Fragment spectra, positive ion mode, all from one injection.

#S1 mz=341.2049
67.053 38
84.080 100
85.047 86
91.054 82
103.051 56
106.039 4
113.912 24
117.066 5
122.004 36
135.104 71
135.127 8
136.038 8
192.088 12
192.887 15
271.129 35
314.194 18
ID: Mass differences fit HCN to 314.194. Fragments with one fitting formula: 91.054 C7H7+, 84.080 C5H10N+, 67.053 C5H7+. Possible markers: 91.054 (benzyl or tropylium), 84.080 (lysine or pipecolate immonium). Formula: undetermined. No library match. Elutes at 562 s.

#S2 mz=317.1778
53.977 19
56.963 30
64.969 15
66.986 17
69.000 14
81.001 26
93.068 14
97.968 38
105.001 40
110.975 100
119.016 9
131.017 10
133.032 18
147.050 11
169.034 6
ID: Candidate ion formulas, none certain: C16H29O4S+ (score 0.23, explains 55%). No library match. Elutes at 562 s.

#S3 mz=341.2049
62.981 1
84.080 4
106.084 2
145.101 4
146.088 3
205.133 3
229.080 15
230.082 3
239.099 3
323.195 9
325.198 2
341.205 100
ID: Mass differences fit H2O to 323.195. Fragments with one fitting formula: 145.101 C11H13+, 84.080 C5H10N+. Possible markers: 84.080 (lysine or pipecolate immonium). Candidate ion formulas, none certain: C15H30N2NaO5+ (score 0.25, explains 66%). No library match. Elutes at 563 s.

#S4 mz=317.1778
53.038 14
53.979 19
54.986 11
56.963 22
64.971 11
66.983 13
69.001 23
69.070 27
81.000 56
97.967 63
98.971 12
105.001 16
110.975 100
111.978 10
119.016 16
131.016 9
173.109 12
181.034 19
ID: Fragments with one fitting formula: 69.070 C5H9+, 53.038 C4H5+. Candidate ion formulas, none certain: C16H29O4S+ (score 0.14, explains 51%). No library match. Elutes at 564 s.

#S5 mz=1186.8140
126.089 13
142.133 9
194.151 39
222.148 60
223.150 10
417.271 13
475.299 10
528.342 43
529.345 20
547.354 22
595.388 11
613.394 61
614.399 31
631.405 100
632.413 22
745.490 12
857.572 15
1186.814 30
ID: Best ion formula, uncertain: C61H108N11O12+. A better scan would help confirm this. Some main peaks are unassigned, so the spectrum may be mixed. Elutes at 564 s.

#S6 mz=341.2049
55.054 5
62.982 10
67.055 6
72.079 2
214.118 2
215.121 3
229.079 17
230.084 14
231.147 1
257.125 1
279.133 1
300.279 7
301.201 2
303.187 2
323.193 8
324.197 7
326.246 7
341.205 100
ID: Mass differences fit H2O to 323.193. Fragments with one fitting formula: 67.055 C5H7+, 55.054 C4H7+. Formula: undetermined. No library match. Elutes at 565 s.

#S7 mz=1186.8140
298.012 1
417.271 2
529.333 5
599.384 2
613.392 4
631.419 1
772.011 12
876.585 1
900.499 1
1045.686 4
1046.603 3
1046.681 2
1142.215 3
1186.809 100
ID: Best ion formula, uncertain: C61H108N11O12+. A better scan would help confirm this. Elutes at 565 s.

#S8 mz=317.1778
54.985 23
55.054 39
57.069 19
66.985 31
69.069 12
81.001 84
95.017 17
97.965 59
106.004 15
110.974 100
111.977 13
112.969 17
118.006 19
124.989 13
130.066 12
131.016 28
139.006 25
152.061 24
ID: Fragments with one fitting formula: 130.066 C9H8N+, 69.069 C5H9+, 57.069 C4H9+, 55.054 C4H7+. Formula: undetermined. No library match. Elutes at 566 s.

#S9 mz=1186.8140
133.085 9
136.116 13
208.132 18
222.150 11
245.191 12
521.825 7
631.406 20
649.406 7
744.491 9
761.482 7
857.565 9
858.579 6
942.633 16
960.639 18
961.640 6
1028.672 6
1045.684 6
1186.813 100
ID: Best ion formula, uncertain: C61H108N11O12+. Class: Peptidomimetics. (p = 0.86). Elutes at 566 s.
Assigned peaks: m/z 1186.813 precursor | m/z 1045.684 C54H93N8O12+ | m/z 222.150 C13H20NO2+ | m/z 208.132 C12H18NO2+
Ranked candidates: CCC(=O)C=CCC(C)CC(NC(=O)C1CC(C)CN1C(=O)C=CC(C)CC)C(=O)NC(C(=O)NC(C)(C)C(=O)NC(CC(C)C)C(=O)NC(CC(C)C)C(=O)NC(C)(C)C(=O)NC(C)(C)C(=O)NCCC(=O)NC(C)CNC)C(O)C(C)C as [M+H]+: 8% | Leucinostatin B, CCC(=O)CC(O)CC(C)CC(NC(=O)C1CC(C)CN1C(=O)C=CC(C)CC)C(=O)NC(C(=O)NC(C)(C)C(=O)NC(CC(C)C)C(=O)NC(CC(C)C)C(=O)NC(C)(C)C(=O)NC(C)(C)C(=O)NCCC(=O)NC(C)CNC)C(O)C(C)C as [M+H-H2O]+: 7% | none of these: 85%

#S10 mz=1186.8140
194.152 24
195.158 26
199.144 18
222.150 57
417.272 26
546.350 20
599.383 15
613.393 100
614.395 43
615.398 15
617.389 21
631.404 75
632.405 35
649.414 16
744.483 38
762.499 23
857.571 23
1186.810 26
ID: Best ion formula, uncertain: C61H108N11O12+. Elutes at 567 s.

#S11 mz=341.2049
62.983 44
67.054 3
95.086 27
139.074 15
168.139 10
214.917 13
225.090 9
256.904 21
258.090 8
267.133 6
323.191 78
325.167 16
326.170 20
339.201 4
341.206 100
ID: Fragments with one fitting formula: 168.139 C10H18NO+, 95.086 C7H11+. Formula: undetermined. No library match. Elutes at 567 s.

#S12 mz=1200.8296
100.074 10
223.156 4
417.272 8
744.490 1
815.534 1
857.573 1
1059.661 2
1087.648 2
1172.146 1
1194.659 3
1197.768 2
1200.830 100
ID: Best ion formula, uncertain: C62H110N11O12+. (p = 0.69). Elutes at 569 s.
Assigned peaks: m/z 1200.830 precursor | m/z 1059.661 C52H89N11O12+• | m/z 223.156 C11H19N4O+
Ranked candidates: CCC(=O)C=CCC(C)CC(NC(=O)C1CC(C)CN1C(=O)C=CC(C)CC)C(=O)NC(C(=O)NC(C)(C)C(=O)NC(CC(C)C)C(=O)NC(CC(C)C)C(=O)NC(C)(C)C(=O)NC(C)(C)C(=O)NCCC(=O)NC(C)CN(C)C)C(O)C(C)C as [M+H]+: 19% | Cyclosporin C, CC=CCC(C)C(O)C1C(=O)NC(C(C)O)C(=O)N(C)CC(=O)N(C)C(CC(C)C)C(=O)NC(C(C)C)C(=O)N(C)C(CC(C)C)C(=O)NC(C)C(=O)NC(C)C(=O)N(C)C(CC(C)C)C(=O)N(C)C(CC(C)C)C(=O)N(C)C(C(C)C)C(=O)N1C as [M+H-H2O]+: 13% | CC=CCC1CC1(O)C1C(=O)NC(CC)C(=O)N(C)CC(=O)N(C)C(CC(C)C)C(=O)NC(C(C)C)C(=O)N(C)C(CC(C)C)C(=O)NC(C)C(=O)NC(C)C(=O)N(C)C(CC(C)C)C(=O)N(C)C(CC(C)C)C(=O)N(C)C(C(C)C)C(=O)N1C as [M+H]+: 7% | C=CC=CCC(C)C(O)C1C(=O)NC(CC)C(=O)N(C)CC(=O)N(C)C(CCC)C(=O)NC(C(C)C)C(=O)N(C)C(CC(C)C)C(=O)NC(C)C(=O)NC(C)C(=O)N(C)C(CC(C)C)C(=O)N(C)C(CC(C)C)C(=O)N(C)C(C(C)C)C(=O)N1C as [M+H]+: 7% | C=CC=CCC(C)C(O)C1C(=O)NC(CC)C(=O)N(C)CC(=O)NC(CC(C)C)C(=O)NC(C(C)C)C(=O)N(C)C(CC(C)C)C(=O)NC(C)C(=O)NC(C)C(=O)N(C)C(CC(C)C)C(=O)N(C)C(CC(C)C)C(=O)N(C)C(C(C)C)C(=O)N1C as [M+H]+: 4% | none of these: 50%

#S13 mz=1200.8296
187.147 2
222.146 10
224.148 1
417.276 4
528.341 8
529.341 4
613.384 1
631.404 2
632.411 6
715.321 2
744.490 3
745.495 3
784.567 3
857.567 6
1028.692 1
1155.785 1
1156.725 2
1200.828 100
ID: Ion formula C62H110N11O12+; adduct and structure open. (p = 0.99). Elutes at 569 s.
Assigned peaks: m/z 1200.828 precursor | m/z 1155.785 C61H105N9O12+• | m/z 715.321 C35H47N4O12+ | m/z 222.146 C9H16N7+ | m/z 187.147 C14H19+
Ranked candidates: Leucinostatin A, CCC(=O)CC(O)CC(C)CC(NC(=O)C1CC(C)CN1C(=O)C=CC(C)CC)C(=O)NC(C(=O)NC(C)(C)C(=O)NC(CC(C)C)C(=O)NC(CC(C)C)C(=O)NC(C)(C)C(=O)NC(C)(C)C(=O)NCCC(=O)NC(C)CN(C)C)C(O)C(C)C as [M+H-H2O]+: 21% | CCC(=O)C=CCC(C)CC(NC(=O)C1CC(C)CN1C(=O)C=CC(C)CC)C(=O)NC(C(=O)NC(C)(C)C(=O)NC(CC(C)C)C(=O)NC(CC(C)C)C(=O)NC(C)(C)C(=O)NC(C)(C)C(=O)NCCC(=O)NC(C)CN(C)C)C(O)C(C)C as [M+H]+: 13% | none of these: 66%

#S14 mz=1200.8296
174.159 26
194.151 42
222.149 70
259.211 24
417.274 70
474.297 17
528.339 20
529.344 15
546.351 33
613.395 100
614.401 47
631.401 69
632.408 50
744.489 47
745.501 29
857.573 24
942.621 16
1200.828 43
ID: Ion formula C62H110N11O12+; adduct and structure open. (p = 1.00). Elutes at 569 s.
Assigned peaks: m/z 1200.828 precursor | m/z 222.149 C13H20NO2+ | m/z 194.151 C10H18N4+•

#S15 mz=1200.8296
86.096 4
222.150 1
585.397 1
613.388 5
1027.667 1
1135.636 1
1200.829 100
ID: Best ion formula, uncertain: C62H110N11O12+. Elutes at 572 s.

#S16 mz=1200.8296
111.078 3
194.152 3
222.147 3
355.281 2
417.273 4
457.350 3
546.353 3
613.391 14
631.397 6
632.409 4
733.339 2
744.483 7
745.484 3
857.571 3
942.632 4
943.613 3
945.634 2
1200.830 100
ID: Ion formula C62H110N11O12+; adduct and structure open. (p = 1.00). Elutes at 573 s.
Assigned peaks: m/z 1200.830 precursor | m/z 733.339 C34H49N6O12+ | m/z 355.281 C17H35N6O2+ | m/z 222.147 C9H16N7+

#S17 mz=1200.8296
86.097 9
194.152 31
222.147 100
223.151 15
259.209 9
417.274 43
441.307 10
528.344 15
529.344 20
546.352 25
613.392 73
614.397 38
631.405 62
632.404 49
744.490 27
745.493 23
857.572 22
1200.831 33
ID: Tentatively CCC(=O)C=CCC(C)CC(NC(=O)C1CC(C)CN1C(=O)C=CC(C)CC)C(=O)NC(C(=O)NC(C)(C)C(=O)NC(CC(C)C)C(=O)NC(CC(C)C)C(=O)NC(C)(C)C(=O)NC(C)(C)C(=O)NCCC(=O)NC(C)CN(C)C)C(O)C(C)C or a related isomer (C62H109N11O12, [M+H]+). Elutes at 574 s.

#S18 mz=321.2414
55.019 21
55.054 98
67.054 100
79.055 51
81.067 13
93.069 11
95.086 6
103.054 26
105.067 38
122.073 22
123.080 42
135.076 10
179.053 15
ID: Ion C20H33O3+, likely [M+H]+ of C20H32O3; structure open. (p = 0.90). Elutes at 574 s.
Assigned peaks: m/z 123.080 C8H11O+ | m/z 122.073 C8H10O+• | m/z 103.054 C8H7+ | m/z 95.086 C7H11+ | m/z 67.054 C5H7+ | m/z 55.054 C4H7+ | m/z 55.019 C3H3O+

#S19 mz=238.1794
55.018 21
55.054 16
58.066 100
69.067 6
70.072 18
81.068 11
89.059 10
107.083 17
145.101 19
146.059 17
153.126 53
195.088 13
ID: Best ion formula, uncertain: C14H24NO2+. (p = 0.81). Elutes at 575 s.
Assigned peaks: m/z 153.126 C10H17O+ (loss of C4H7NO) | m/z 145.101 C11H13+ (loss of C3H11NO2) | m/z 58.066 C3H8N+ | m/z 55.054 C4H7+ | m/z 55.018 C3H3O+

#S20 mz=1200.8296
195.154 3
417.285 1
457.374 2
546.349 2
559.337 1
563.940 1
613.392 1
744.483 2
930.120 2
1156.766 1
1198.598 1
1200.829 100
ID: Ion C62H110N11O12+, likely [M+H]+ of C62H109N11O12; structure open. (p = 0.70). Elutes at 575 s.
Assigned peaks: m/z 1200.829 precursor | m/z 1156.766 C59H102N11O12+ (loss of C3H8)
Ranked candidates: CCC(=O)C=CCC(C)CC(NC(=O)C1CC(C)CN1C(=O)C=CC(C)CC)C(=O)NC(C(=O)NC(C)(C)C(=O)NC(CC(C)C)C(=O)NC(CC(C)C)C(=O)NC(C)(C)C(=O)NC(C)(C)C(=O)NCCC(=O)NC(C)CN(C)C)C(O)C(C)C as [M+H]+: 22% | C=C(C)C1NC(=O)C(CC(C)C)N(C)C(=O)CN(C)C(=O)C(CC)NC(=O)C(C(O)C(C)CC=CC)N(C)C(=O)C(C(C)C)N(C)C(=O)C(CC(C)C)N(C)C(=O)C(CC(C)C)N(C)C(=O)C(C)NC(=O)C(C)NC(=O)C(CC(C)C)N(C)C1=O as [M+H]+: 15% | C=CC=CCC(C)C(O)C1C(=O)NC(CC)C(=O)N(C)CC(=O)N(C)C(CCC)C(=O)NC(C(C)C)C(=O)N(C)C(CC(C)C)C(=O)NC(C)C(=O)NC(C)C(=O)N(C)C(CC(C)C)C(=O)N(C)C(CC(C)C)C(=O)N(C)C(C(C)C)C(=O)N1C as [M+H]+: 4% | Leucinostatin A, CCC(=O)CC(O)CC(C)CC(NC(=O)C1CC(C)CN1C(=O)C=CC(C)CC)C(=O)NC(C(=O)NC(C)(C)C(=O)NC(CC(C)C)C(=O)NC(CC(C)C)C(=O)NC(C)(C)C(=O)NC(C)(C)C(=O)NCCC(=O)NC(C)CN(C)C)C(O)C(C)C as [M+H-H2O]+: 4% | CCC1NC(=O)C(C2OCC=CCC2C)N(C)C(=O)C(C(C)C)N(C)C(=O)C(CC(C)C)N(C)C(=O)C(CC(C)C)N(C)C(=O)C(C)NC(=O)C(C)NC(=O)C(CC(C)C)N(C)C(=O)C(C(C)C)NC(=O)C(CC(C)C)N(C)C(=O)CN(C)C1=O as [M+H]+: 4% | none of these: 51%

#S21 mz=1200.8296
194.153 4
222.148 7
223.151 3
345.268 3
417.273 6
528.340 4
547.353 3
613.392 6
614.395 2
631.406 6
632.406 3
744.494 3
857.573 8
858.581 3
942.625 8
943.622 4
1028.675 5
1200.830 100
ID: Ion C62H110N11O12+, likely [M+H]+ of C62H109N11O12; structure open. Class: Peptidomimetics. (p = 0.87). Elutes at 575 s.
Assigned peaks: m/z 1200.830 precursor | m/z 1028.675 C53H90N9O11+ | m/z 222.148 C13H20NO2+ | m/z 194.153 C12H20NO+
Ranked candidates: CCC(=O)C=CCC(C)CC(NC(=O)C1CC(C)CN1C(=O)C=CC(C)CC)C(=O)NC(C(=O)NC(C)(C)C(=O)NC(CC(C)C)C(=O)NC(CC(C)C)C(=O)NC(C)(C)C(=O)NC(C)(C)C(=O)NCCC(=O)NC(C)CN(C)C)C(O)C(C)C as [M+H]+: 18% | Leucinostatin A, CCC(=O)CC(O)CC(C)CC(NC(=O)C1CC(C)CN1C(=O)C=CC(C)CC)C(=O)NC(C(=O)NC(C)(C)C(=O)NC(CC(C)C)C(=O)NC(CC(C)C)C(=O)NC(C)(C)C(=O)NC(C)(C)C(=O)NCCC(=O)NC(C)CN(C)C)C(O)C(C)C as [M+H-H2O]+: 13% | none of these: 69%

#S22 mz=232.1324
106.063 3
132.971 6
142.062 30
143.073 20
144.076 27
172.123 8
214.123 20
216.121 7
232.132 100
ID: Best ion formula, uncertain: C14H18NO2+. Elutes at 576 s.

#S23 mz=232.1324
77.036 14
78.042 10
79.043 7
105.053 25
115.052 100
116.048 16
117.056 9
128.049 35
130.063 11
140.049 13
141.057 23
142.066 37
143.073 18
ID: Ion C14H18NO2+, likely [M+H]+ of C14H17NO2; structure open. Some main peaks are unassigned, so the spectrum may be mixed. Elutes at 576 s.

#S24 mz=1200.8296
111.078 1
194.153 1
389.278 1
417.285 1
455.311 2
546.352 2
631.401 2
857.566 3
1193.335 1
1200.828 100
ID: Ion C62H110N11O12+, likely [M+H]+ of C62H109N11O12; structure open. (p = 0.70). Elutes at 577 s.
Assigned peaks: m/z 1200.828 precursor | m/z 194.153 C12H20NO+
Ranked candidates: CCC(=O)C=CCC(C)CC(NC(=O)C1CC(C)CN1C(=O)C=CC(C)CC)C(=O)NC(C(=O)NC(C)(C)C(=O)NC(CC(C)C)C(=O)NC(CC(C)C)C(=O)NC(C)(C)C(=O)NC(C)(C)C(=O)NCCC(=O)NC(C)CN(C)C)C(O)C(C)C as [M+H]+: 22% | Leucinostatin A, CCC(=O)CC(O)CC(C)CC(NC(=O)C1CC(C)CN1C(=O)C=CC(C)CC)C(=O)NC(C(=O)NC(C)(C)C(=O)NC(CC(C)C)C(=O)NC(CC(C)C)C(=O)NC(C)(C)C(=O)NC(C)(C)C(=O)NCCC(=O)NC(C)CN(C)C)C(O)C(C)C as [M+H-H2O]+: 3% | C=C(C)C1NC(=O)C(CC(C)C)N(C)C(=O)CN(C)C(=O)C(CC)NC(=O)C(C(O)C(C)CC=CC)N(C)C(=O)C(C(C)C)N(C)C(=O)C(CC(C)C)N(C)C(=O)C(CC(C)C)N(C)C(=O)C(C)NC(=O)C(C)NC(=O)C(CC(C)C)N(C)C1=O as [M+H]+: 3% | none of these: 72%

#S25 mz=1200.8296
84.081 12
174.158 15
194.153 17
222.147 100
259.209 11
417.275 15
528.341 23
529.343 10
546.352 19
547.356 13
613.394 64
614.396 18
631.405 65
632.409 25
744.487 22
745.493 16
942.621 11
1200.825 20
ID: Tentatively CCC(=O)C=CCC(C)CC(NC(=O)C1CC(C)CN1C(=O)C=CC(C)CC)C(=O)NC(C(=O)NC(C)(C)C(=O)NC(CC(C)C)C(=O)NC(CC(C)C)C(=O)NC(C)(C)C(=O)NC(C)(C)C(=O)NCCC(=O)NC(C)CN(C)C)C(O)C(C)C or a related isomer (C62H109N11O12, [M+H]+). Elutes at 577 s.

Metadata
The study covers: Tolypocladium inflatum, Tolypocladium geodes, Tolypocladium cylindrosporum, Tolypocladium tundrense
MS platform: 6545 Q-TOF LC/MS
Preparation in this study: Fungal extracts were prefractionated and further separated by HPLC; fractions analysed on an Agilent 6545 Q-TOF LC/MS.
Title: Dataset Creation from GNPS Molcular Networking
Keywords: fungi, peptaibols, peptaibiotics, tolypocladamide
